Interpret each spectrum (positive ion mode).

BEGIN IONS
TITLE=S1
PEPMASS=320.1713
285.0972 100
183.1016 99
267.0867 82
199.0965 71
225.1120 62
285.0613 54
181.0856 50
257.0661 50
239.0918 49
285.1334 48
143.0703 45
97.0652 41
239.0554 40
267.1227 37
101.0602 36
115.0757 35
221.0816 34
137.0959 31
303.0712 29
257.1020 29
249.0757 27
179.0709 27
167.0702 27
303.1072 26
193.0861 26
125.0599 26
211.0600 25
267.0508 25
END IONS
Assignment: Ion formula probably C14H26NO7+. (p = 0.66). tR 162 s.
Assigned peaks: 285.1334 C14H21O6+ loss of H2O + NH3 | 267.1227 C14H19O5+ loss of 2 H2O + NH3 | 257.1020 C12H17O6+ loss of C2H9NO | 239.0918 C12H15O5+ loss of C2H11NO2 | 225.1120 C12H17O4+ loss of C2H9NO3 | 221.0816 C12H13O4+ loss of C2H13NO3 | 199.0965 C10H15O4+ | 193.0861 C11H13O3+ | 183.1016 C10H15O3+ | 167.0702 C9H11O3+ | 143.0703 C7H11O3+ | 137.0959 C9H13O+ | 125.0599 C7H9O2+ | 115.0757 C6H11O2+ | 101.0602 C5H9O2+ | 97.0652 C6H9O+

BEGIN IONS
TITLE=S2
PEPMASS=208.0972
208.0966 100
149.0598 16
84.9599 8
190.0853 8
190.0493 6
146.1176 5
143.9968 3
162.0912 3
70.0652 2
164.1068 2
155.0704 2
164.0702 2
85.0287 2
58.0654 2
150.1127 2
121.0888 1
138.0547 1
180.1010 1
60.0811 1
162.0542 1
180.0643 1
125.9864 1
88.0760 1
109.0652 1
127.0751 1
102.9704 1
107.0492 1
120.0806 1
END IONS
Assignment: Likely formula C11H13NO3 ([M+H]+, ion C11H14NO3+). (p = 0.76). tR 128 s.
Assigned peaks: 208.0966 C11H14NO3+ precursor | 190.0853 C11H12NO2+ loss of H2O | 180.1010 C10H14NO2+ loss of CO | 164.1068 C10H14NO+ loss of CO2 | 164.0702 C9H10NO2+ loss of C2H4O | 162.0912 C10H12NO+ loss of CH2O2 | 162.0542 C9H8NO2+ loss of C2H6O | 155.0704 C8H11O3+ loss of C3H3N | 149.0598 C9H9O2+ loss of C2H5NO | 138.0547 C7H8NO2+ loss of C4H6O | 127.0751 C7H11O2+ loss of C4H3NO | 120.0806 C8H10N+ loss of C3H4O3 | 109.0652 C7H9O+ loss of C4H5NO2 | 107.0492 C7H7O+ | 88.0760 C4H10NO+ | 85.0287 C4H5O2+ | 70.0652 C4H8N+ | 60.0811 C3H10N+ | 58.0654 C3H8N+

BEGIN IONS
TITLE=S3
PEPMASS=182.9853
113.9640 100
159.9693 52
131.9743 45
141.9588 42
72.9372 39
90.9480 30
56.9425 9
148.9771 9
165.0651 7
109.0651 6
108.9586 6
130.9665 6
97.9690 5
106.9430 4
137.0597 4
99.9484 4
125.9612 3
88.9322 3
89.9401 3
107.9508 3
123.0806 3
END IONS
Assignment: Reads as inorganic or metal-containing ion. (p = 0.80). tR 139 s.

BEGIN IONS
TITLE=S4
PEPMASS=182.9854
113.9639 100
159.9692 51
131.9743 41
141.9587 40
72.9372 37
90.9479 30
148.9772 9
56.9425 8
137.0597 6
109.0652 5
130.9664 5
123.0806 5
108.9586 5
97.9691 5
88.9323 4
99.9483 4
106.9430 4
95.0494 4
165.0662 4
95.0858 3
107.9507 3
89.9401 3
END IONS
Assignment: Reads as inorganic or metal-containing ion. (p = 0.80). tR 146 s.

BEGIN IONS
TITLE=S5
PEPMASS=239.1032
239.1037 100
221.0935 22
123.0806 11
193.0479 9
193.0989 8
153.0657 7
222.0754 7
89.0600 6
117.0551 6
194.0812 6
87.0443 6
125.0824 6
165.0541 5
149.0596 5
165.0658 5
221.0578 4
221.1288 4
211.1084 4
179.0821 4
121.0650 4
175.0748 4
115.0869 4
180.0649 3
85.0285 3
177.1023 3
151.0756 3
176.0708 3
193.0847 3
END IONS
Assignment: Likely formula C11H14N2O4 ([M+H]+, ion C11H15N2O4+). (p = 0.83). tR 144 s.
Assigned peaks: 239.1037 C11H15N2O4+ precursor | 222.0754 C11H12NO4+ loss of NH3 | 221.0935 C11H13N2O3+ loss of H2O | 211.1084 C10H15N2O3+ loss of CO | 194.0812 C10H12NO3+ loss of CH3NO | 180.0649 C9H10NO3+ loss of C2H5NO | 179.0821 C9H11N2O2+ loss of C2H4O2 | 177.1023 C10H13N2O+ loss of CH2O3 | 176.0708 C10H10NO2+ loss of CH5NO2 | 165.0658 C8H9N2O2+ loss of C3H6O2 | 165.0541 C9H9O3+ loss of C2H6N2O | 153.0657 C7H9N2O2+ loss of C4H6O2 | 151.0756 C9H11O2+ loss of C2H4N2O2 | 149.0596 C9H9O2+ loss of C2H6N2O2 | 121.0650 C8H9O+ | 117.0551 C5H9O3+ | 115.0869 C5H11N2O+ | 89.0600 C4H9O2+ | 87.0443 C4H7O2+ | 85.0285 C4H5O2+
Possible structures for C11H14N2O4 [M+H]+ (probability): 4-AHCP, NC(CC1=CCCCc2o[nH]c(=O)c21)C(=O)O 0.08 | Dietziamide C, CC1NC(=O)C(CC2=C(O)C(C)NC2=O)=C1O 0.06 | none of these 0.86

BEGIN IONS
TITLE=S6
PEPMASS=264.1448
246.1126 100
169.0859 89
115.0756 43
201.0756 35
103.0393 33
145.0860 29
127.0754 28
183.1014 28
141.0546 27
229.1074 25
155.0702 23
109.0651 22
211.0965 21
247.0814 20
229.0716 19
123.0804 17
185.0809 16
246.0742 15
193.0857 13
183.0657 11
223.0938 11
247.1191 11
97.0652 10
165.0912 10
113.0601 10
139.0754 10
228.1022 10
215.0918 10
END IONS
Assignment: Likely formula C11H18O6 ([M+NH4]+, ion C11H22NO6+). (p = 0.95). tR 176 s.
Assigned peaks: 247.1191 C11H19O6+ loss of NH3 | 229.1074 C11H17O5+ loss of H2O + NH3 | 215.0918 C10H15O5+ loss of CH7NO | 211.0965 C11H15O4+ loss of 2 H2O + NH3 | 201.0756 C9H13O5+ loss of C2H9NO | 193.0857 C11H13O3+ loss of H9NO3 | 185.0809 C9H13O4+ loss of C2H9NO2 | 183.1014 C10H15O3+ loss of CH7NO3 | 183.0657 C9H11O4+ loss of C2H11NO2 | 169.0859 C9H13O3+ loss of C2H9NO3 | 165.0912 C10H13O2+ loss of CH9NO4 | 155.0702 C8H11O3+ | 145.0860 C7H13O3+ | 141.0546 C7H9O3+ | 139.0754 C8H11O2+ | 127.0754 C7H11O2+ | 115.0756 C6H11O2+ | 113.0601 C6H9O2+ | 109.0651 C7H9O+ | 103.0393 C4H7O3+ | 97.0652 C6H9O+

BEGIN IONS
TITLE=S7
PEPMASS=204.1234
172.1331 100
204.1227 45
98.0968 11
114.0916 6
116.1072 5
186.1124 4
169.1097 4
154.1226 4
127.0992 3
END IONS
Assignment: Ion formula C9H18NO4+; adduct and structure open. tR 138 s.

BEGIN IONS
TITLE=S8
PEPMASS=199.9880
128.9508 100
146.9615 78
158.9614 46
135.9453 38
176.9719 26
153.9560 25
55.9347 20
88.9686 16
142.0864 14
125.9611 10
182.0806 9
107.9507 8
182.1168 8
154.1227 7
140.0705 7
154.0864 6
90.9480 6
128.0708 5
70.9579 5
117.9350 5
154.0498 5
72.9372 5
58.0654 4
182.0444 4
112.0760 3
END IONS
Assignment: Reads as inorganic or metal-containing ion. (p = 0.80). tR 131 s.

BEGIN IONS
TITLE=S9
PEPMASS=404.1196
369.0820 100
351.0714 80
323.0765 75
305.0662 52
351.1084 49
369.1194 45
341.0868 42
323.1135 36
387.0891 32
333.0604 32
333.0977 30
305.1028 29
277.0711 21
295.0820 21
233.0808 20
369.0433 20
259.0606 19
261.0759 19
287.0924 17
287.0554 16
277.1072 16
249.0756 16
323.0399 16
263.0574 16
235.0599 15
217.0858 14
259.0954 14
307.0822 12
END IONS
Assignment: Likely formula C16H18O11 ([M+NH4]+, ion C16H22NO11+). (p = 0.88). tR 159 s.
Assigned peaks: 369.0820 C16H17O10+ loss of H2O + NH3 | 351.0714 C16H15O9+ loss of 2 H2O + NH3 | 341.0868 C15H17O9+ loss of CH5NO2 | 333.0604 C16H13O8+ loss of H9NO3 | 323.0765 C15H15O8+ loss of CH7NO3 | 323.0399 C14H11O9+ loss of C2H11NO2 | 307.0822 C15H15O7+ loss of CH7NO4 | 305.0662 C15H13O7+ loss of CH9NO4 | 295.0820 C14H15O7+ | 287.0554 C15H11O6+ | 277.1072 C15H17O5+ | 277.0711 C14H13O6+ | 261.0759 C14H13O5+ | 259.0954 C15H15O4+ | 259.0606 C14H11O5+ | 249.0756 C13H13O5+ | 235.0599 C12H11O5+ | 233.0808 C13H13O4+ | 217.0858 C13H13O3+

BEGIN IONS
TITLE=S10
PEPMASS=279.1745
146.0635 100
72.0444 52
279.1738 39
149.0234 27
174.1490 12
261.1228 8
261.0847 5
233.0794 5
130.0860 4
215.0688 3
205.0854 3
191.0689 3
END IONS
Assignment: Fragments with one fitting formula: 72.0444 C3H6NO+. Tentative formulas, best first: C12H27N2O3S+, score 0.32. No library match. tR 172 s.

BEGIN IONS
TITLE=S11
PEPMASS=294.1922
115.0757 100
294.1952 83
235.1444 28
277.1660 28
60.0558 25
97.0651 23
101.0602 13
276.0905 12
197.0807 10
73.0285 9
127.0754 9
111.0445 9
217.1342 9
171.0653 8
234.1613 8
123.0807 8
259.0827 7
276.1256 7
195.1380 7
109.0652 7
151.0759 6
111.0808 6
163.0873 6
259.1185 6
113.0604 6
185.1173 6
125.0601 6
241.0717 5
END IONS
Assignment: Losses from the precursor: NH3 to 277.1660. Fragments with one fitting formula: 73.0285 C3H5O2+. Tentative formulas, best first: C13H28NO6+, score 0.35. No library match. tR 175 s.

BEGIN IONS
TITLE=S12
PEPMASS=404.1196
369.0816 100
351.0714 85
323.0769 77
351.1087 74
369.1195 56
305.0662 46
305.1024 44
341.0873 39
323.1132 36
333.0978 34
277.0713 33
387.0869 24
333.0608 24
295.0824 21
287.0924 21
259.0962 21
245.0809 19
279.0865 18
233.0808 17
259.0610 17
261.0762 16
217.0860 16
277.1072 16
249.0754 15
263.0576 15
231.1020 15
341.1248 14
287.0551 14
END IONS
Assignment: Likely formula C16H18O11 ([M+NH4]+, ion C16H22NO11+). (p = 0.88). tR 165 s.
Assigned peaks: 369.0816 C16H17O10+ loss of H2O + NH3 | 351.0714 C16H15O9+ loss of 2 H2O + NH3 | 341.0873 C15H17O9+ loss of CH5NO2 | 333.0608 C16H13O8+ loss of H9NO3 | 323.0769 C15H15O8+ loss of CH7NO3 | 305.0662 C15H13O7+ loss of CH9NO4 | 295.0824 C14H15O7+ | 287.0551 C15H11O6+ | 279.0865 C14H15O6+ | 277.1072 C15H17O5+ | 277.0713 C14H13O6+ | 261.0762 C14H13O5+ | 259.0962 C15H15O4+ | 259.0610 C14H11O5+ | 249.0754 C13H13O5+ | 245.0809 C14H13O4+ | 233.0808 C13H13O4+ | 231.1020 C14H15O3+ | 217.0860 C13H13O3+

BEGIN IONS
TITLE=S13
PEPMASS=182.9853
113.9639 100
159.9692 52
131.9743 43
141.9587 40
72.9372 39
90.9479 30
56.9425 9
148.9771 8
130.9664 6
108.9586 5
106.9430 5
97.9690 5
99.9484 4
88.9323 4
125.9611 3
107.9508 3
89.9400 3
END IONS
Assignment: Reads as inorganic or metal-containing ion. (p = 0.80). tR 132 s.

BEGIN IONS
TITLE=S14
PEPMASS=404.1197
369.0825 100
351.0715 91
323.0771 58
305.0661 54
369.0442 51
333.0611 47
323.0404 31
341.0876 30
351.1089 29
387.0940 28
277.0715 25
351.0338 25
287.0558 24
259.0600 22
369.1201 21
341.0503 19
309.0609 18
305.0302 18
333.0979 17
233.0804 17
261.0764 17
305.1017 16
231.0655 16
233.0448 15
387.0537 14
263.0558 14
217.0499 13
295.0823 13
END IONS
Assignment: Reads as metal adduct ion. (p = 0.65). tR 142 s.

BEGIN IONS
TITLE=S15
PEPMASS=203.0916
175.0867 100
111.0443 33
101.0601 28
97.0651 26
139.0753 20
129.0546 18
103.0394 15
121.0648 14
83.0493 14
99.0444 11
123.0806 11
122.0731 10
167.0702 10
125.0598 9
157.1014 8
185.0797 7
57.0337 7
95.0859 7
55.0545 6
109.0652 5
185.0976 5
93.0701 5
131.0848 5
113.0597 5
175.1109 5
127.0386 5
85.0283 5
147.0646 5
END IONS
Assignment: Ion formula C9H15O5+; adduct and structure open. (p = 0.99). tR 169 s.
Assigned peaks: 185.0797 C9H13O4+ loss of H2O | 167.0702 C9H11O3+ loss of 2 H2O | 147.0646 C6H11O4+ loss of C3H4O | 139.0753 C8H11O2+ loss of CH2O2 + H2O | 129.0546 C6H9O3+ loss of C3H6O2 | 127.0386 C6H7O3+ loss of C3H8O2 | 125.0598 C7H9O2+ loss of C2H6O3 | 122.0731 C8H10O+• | 121.0648 C8H9O+ loss of CH6O4 | 113.0597 C6H9O2+ loss of C3H6O3 | 111.0443 C6H7O2+ loss of C3H8O3 | 109.0652 C7H9O+ loss of C2H6O4 | 103.0394 C4H7O3+ | 101.0601 C5H9O2+ | 99.0444 C5H7O2+ | 97.0651 C6H9O+ | 95.0859 C7H11+ | 93.0701 C7H9+ | 85.0283 C4H5O2+ | 83.0493 C5H7O+ | 57.0337 C3H5O+ | 55.0545 C4H7+

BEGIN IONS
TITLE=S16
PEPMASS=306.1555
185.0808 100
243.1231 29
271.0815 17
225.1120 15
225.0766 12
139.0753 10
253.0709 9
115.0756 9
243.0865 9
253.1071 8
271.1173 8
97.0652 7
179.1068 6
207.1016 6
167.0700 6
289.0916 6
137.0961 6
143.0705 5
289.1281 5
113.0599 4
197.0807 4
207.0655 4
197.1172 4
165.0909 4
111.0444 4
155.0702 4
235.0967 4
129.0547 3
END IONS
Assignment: Likely formula C13H20O7 ([M+NH4]+, ion C13H24NO7+). (p = 0.75). tR 173 s.
Assigned peaks: 289.1281 C13H21O7+ loss of NH3 | 271.1173 C13H19O6+ loss of H2O + NH3 | 253.1071 C13H17O5+ loss of 2 H2O + NH3 | 243.1231 C12H19O5+ loss of CH5NO2 | 243.0865 C11H15O6+ loss of C2H9NO | 225.1120 C12H17O4+ loss of CH7NO3 | 225.0766 C11H13O5+ loss of C2H11NO2 | 207.1016 C12H15O3+ loss of CH9NO4 | 207.0655 C11H11O4+ loss of C2H13NO3 | 197.1172 C11H17O3+ | 197.0807 C10H13O4+ | 185.0808 C9H13O4+ | 179.1068 C11H15O2+ | 167.0700 C9H11O3+ | 143.0705 C7H11O3+ | 139.0753 C8H11O2+ | 137.0961 C9H13O+ | 115.0756 C6H11O2+ | 113.0599 C6H9O2+ | 97.0652 C6H9O+

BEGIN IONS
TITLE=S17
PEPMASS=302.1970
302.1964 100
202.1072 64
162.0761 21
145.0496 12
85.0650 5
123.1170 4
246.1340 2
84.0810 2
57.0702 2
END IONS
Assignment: [M+H]+ of C15H27NO5, probably CC1(C)CC(O)CC(C)(C)N1CCOC(=O)CCC(=O)O. (p = 0.73). tR 143 s.
Assigned peaks: 302.1964 C15H28NO5+ precursor | 202.1072 C9H16NO4+ | 162.0761 C6H12NO4+ | 145.0496 C6H9O4+ from *CCOC(=O)CCC(=O)O | 123.1170 C9H15+ | 85.0650 C5H9O+
Possible structures for C15H27NO5 [M+H]+ (probability): CC1(C)CC(O)CC(C)(C)N1CCOC(=O)CCC(=O)O 0.73 | none of these 0.27

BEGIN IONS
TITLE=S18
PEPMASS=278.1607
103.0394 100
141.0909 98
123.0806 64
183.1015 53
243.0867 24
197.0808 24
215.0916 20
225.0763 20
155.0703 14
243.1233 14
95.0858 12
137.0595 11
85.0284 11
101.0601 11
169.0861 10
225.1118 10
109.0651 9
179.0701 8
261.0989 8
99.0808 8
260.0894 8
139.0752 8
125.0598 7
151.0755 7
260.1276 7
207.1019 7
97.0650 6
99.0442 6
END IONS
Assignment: Likely formula C12H20O6 ([M+NH4]+, ion C12H24NO6+). (p = 0.85). tR 166 s.
Assigned peaks: 243.1233 C12H19O5+ loss of H2O + NH3 | 225.1118 C12H17O4+ loss of 2 H2O + NH3 | 215.0916 C10H15O5+ loss of C2H9NO | 207.1019 C12H15O3+ loss of H9NO3 | 197.0808 C10H13O4+ loss of C2H11NO2 | 183.1015 C10H15O3+ loss of C2H9NO3 | 179.0701 C10H11O3+ loss of C2H13NO3 | 169.0861 C9H13O3+ | 151.0755 C9H11O2+ | 141.0909 C8H13O2+ | 139.0752 C8H11O2+ | 137.0595 C8H9O2+ | 125.0598 C7H9O2+ | 109.0651 C7H9O+ | 103.0394 C4H7O3+ | 101.0601 C5H9O2+ | 99.0808 C6H11O+ | 99.0442 C5H7O2+ | 97.0650 C6H9O+ | 95.0858 C7H11+ | 85.0284 C4H5O2+

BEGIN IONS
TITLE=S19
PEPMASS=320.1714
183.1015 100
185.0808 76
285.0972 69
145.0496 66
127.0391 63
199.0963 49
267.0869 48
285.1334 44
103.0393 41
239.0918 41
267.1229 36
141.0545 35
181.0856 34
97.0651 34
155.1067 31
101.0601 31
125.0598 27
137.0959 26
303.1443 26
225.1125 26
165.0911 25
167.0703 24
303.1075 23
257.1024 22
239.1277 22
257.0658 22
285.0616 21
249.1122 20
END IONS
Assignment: Likely formula C14H22O7 ([M+NH4]+, ion C14H26NO7+). (p = 0.87). tR 168 s.
Assigned peaks: 303.1443 C14H23O7+ loss of NH3 | 285.1334 C14H21O6+ loss of H2O + NH3 | 267.1229 C14H19O5+ loss of 2 H2O + NH3 | 257.1024 C12H17O6+ loss of C2H9NO | 249.1122 C14H17O4+ loss of H9NO3 | 239.1277 C13H19O4+ loss of CH7NO3 | 239.0918 C12H15O5+ loss of C2H11NO2 | 225.1125 C12H17O4+ loss of C2H9NO3 | 199.0963 C10H15O4+ | 185.0808 C9H13O4+ | 183.1015 C10H15O3+ | 167.0703 C9H11O3+ | 165.0911 C10H13O2+ | 155.1067 C9H15O2+ | 145.0496 C6H9O4+ | 141.0545 C7H9O3+ | 137.0959 C9H13O+ | 127.0391 C6H7O3+ | 125.0598 C7H9O2+ | 103.0393 C4H7O3+ | 101.0601 C5H9O2+ | 97.0651 C6H9O+

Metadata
Species named by the depositors: Cyanobacteria
Acquired on: Q Exactive
Preparation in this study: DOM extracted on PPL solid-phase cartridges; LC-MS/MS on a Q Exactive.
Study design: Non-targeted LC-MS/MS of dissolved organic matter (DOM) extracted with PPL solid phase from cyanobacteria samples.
Extract: PPL solid phase extraction
Material: dissolved organic matter PPL extract
Title: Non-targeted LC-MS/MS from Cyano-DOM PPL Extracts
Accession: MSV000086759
